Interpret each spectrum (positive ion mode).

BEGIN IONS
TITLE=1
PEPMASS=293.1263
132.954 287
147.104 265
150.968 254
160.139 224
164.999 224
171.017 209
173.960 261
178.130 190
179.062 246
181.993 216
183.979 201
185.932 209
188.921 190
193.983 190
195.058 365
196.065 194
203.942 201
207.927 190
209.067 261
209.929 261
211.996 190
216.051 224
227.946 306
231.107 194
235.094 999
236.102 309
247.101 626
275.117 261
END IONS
Ion formula probably C18H17N2O2+. This scan alone may not settle the call. Elutes at 4.2 min.

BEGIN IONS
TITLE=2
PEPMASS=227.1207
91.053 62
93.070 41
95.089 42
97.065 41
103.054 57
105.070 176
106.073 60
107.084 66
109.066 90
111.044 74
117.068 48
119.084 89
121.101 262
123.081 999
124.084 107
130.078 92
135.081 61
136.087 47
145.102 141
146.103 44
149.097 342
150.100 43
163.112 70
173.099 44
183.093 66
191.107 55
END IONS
Formula candidates: C11H19N2OS+ (score 0.38, explains 81%). Elutes at 4.1 min.

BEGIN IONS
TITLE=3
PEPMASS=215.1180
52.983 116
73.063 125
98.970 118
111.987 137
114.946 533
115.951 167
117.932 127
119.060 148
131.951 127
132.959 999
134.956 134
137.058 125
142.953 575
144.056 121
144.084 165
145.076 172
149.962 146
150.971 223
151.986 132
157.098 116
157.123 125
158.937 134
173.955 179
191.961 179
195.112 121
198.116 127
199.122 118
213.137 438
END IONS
Ion formula probably C13H15N2O+. This ion alone may not settle the call. Some main peaks are unassigned, so the spectrum may be mixed. Elutes at 2.7 min.

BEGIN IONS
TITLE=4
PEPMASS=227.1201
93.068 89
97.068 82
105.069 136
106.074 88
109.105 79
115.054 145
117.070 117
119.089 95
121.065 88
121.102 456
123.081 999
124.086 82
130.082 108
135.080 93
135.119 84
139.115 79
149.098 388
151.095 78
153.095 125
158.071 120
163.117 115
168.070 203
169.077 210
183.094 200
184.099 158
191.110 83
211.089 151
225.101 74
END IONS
Formula candidates: C11H19N2OS+ (score 0.25, explains 70%). Elutes at 4.1 min.

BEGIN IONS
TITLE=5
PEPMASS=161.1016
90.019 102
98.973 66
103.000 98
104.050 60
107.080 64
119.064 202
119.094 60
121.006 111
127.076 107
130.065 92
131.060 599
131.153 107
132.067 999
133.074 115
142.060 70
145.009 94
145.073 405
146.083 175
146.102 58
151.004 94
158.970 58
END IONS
By mass alone: 107.080 C3H11N2O2+. Elutes at 2.8 min.

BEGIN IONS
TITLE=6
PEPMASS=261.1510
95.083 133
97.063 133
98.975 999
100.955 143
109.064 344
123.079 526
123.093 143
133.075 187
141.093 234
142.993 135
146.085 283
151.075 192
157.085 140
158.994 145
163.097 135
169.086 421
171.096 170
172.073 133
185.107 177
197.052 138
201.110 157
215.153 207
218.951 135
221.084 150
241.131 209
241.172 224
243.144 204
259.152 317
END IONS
By mass alone: 141.093 C8H13O2+, 123.093 C7H11N2+. Elutes at 3.2 min.

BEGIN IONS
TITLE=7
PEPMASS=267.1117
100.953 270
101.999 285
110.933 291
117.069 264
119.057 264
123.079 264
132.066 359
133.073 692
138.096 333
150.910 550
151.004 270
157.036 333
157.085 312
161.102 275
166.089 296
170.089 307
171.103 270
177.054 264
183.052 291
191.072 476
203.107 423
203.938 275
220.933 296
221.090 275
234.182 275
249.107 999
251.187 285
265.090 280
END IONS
Ion formula probably C16H15N2O2+. Some main peaks are unassigned, so the spectrum may be mixed. Elutes at 3.2 min.

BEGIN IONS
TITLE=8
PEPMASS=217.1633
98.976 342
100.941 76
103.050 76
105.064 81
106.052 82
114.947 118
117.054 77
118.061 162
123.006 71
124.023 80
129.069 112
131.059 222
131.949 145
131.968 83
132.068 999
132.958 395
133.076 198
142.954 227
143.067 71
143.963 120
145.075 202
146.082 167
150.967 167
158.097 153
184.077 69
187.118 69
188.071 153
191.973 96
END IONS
By mass alone: 105.064 C3H9N2O2+. Elutes at 4.3 min.

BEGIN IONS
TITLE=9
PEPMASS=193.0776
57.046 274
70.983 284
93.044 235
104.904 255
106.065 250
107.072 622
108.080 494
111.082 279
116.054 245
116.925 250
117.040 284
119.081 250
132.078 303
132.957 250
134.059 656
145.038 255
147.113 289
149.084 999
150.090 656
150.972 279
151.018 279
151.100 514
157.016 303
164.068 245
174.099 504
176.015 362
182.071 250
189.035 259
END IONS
By mass alone: 111.082 C7H11O+, 57.046 C2H5N2+. Elutes at 3.7 min.

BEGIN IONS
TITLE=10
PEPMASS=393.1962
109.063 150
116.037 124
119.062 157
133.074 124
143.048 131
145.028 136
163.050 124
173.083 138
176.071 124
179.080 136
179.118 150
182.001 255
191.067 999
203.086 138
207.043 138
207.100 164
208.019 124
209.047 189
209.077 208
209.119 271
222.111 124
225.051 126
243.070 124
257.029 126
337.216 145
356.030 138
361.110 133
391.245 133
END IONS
Formula candidates: C17H34N2O4PS+ (score 0.11, explains 83%). Elutes at 3.0 min.

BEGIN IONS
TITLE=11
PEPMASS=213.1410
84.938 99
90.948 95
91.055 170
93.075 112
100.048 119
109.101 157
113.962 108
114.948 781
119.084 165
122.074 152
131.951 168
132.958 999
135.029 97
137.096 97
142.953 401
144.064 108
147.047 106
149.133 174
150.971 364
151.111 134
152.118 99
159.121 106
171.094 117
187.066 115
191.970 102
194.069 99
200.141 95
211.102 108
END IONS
Losses from the precursor: C3H6 to 171.094. By mass alone: 149.133 C11H17+. Elutes at 4.7 min.

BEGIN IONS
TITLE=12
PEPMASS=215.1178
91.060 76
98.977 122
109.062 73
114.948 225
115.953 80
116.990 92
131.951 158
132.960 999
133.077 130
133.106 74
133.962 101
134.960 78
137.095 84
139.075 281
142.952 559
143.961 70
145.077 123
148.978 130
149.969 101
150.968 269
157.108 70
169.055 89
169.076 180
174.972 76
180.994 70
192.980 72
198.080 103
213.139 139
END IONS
Losses from the precursor: C2H6O to 169.076. Elutes at 2.8 min.

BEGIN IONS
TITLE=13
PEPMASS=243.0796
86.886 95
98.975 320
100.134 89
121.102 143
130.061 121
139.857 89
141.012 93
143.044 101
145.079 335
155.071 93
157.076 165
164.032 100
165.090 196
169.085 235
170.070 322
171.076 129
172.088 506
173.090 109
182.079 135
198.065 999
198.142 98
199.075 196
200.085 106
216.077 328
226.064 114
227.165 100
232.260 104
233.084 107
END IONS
By mass alone: 143.044 C5H7N2O3+, 121.102 C9H13+. Elutes at 3.9 min.

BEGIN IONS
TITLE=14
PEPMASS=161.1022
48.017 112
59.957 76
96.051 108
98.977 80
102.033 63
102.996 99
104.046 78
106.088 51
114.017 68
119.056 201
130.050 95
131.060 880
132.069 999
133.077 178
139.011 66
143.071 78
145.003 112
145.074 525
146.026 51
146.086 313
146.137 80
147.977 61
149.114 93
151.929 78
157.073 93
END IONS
Losses from the precursor: C3H6 to 119.056. Elutes at 2.8 min.

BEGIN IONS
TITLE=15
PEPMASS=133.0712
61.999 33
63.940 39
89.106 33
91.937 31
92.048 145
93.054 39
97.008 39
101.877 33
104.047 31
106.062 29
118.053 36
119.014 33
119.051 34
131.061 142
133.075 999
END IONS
Losses from the precursor: HCN to 106.062. Elutes at 3.2 min.

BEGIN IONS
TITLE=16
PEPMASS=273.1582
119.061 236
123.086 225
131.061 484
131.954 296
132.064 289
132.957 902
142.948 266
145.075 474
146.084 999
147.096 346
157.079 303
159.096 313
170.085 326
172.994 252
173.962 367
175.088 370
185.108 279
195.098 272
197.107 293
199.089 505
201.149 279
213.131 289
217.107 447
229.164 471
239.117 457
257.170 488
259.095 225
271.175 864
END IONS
Unknown. Elutes at 3.5 min.

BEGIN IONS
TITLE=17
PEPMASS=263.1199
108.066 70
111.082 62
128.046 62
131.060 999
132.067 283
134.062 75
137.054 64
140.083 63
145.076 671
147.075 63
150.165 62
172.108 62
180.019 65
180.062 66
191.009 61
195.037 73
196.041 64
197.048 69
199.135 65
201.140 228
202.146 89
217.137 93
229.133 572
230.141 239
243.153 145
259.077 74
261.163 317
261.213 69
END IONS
Losses from the precursor: H2S to 229.133. Formula candidates: C14H19N2OS+ (score 0.61, explains 63%). If right, neutral C14H18N2OS, [M+H]+. Assuming C14H19N2OS+: fragment formulas: 229.133 C14H17N2O+, 201.140 C13H17N2+, 145.076 C9H9N2+, 134.062 C5H12NOS+, 131.060 C8H7N2+, 111.082 C7H11O+. Elutes at 3.5 min.

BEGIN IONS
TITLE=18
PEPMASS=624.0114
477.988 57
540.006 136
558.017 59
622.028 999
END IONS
Reads as inorganic or metal-containing ion. Elutes at 2.4 min.

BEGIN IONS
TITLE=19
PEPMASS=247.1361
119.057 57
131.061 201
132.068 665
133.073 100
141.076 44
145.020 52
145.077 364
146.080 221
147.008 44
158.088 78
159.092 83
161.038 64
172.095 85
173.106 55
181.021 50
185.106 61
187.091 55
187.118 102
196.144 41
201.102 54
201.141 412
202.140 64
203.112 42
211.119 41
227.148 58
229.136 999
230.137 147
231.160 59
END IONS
Losses from the precursor: C2H4O2 to 187.118. Elutes at 3.1 min.

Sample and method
Acquired on: impact
Preparation in this study: Sea surface water extracted on C18 or carbon solid phase; aerosol collected as sea spray; injections of 5-20 uL; reversed-phase LC on Bruker maXis Impact QTOF.
This injection: material: sea spray aerosol; method: injection 10 uL; extract: aerosol headspace collection
Dataset: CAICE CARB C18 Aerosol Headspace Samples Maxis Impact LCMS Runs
Keywords: CAICE
MassIVE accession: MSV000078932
